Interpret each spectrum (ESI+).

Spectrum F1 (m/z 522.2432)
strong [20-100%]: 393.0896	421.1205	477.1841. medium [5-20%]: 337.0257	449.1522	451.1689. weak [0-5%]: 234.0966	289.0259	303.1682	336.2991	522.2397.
Precursor loses C2H7N to 477.1841. Formula: undetermined. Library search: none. RT = 692 s

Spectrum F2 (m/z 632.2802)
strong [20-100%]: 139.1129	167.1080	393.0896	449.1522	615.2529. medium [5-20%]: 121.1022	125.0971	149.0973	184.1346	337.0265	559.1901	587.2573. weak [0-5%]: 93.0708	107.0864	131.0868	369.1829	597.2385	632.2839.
Precursor loses NH3 to 615.2529. By mass alone: 149.0973 C10H13O+, 139.1129 C9H15O+, 125.0971 C8H13O+. Tentative formulas, best first: C38H38N3O6+ 0.31. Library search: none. RT = 660 s

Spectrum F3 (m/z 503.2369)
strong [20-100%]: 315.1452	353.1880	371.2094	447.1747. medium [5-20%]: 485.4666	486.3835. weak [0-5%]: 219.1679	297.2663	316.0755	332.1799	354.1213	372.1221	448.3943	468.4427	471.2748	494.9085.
Precursor loses C4H8 to 447.1747. Tentative formulas, best first: C25H35N4O5S+ 0.10. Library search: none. RT = 680 s

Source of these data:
Species: Mus musculus
MS platform: LTQ Orbitrap Velos
Study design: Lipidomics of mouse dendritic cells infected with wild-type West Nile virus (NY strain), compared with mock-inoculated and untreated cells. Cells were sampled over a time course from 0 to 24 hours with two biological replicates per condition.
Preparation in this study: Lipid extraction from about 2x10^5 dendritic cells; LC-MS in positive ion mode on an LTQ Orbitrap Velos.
Material: dendritic cells
Time: 0 h
Method: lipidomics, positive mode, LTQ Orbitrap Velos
Treatment: untreated
Data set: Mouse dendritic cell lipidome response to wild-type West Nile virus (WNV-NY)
Tags: omics, proteomics, West Nile virus
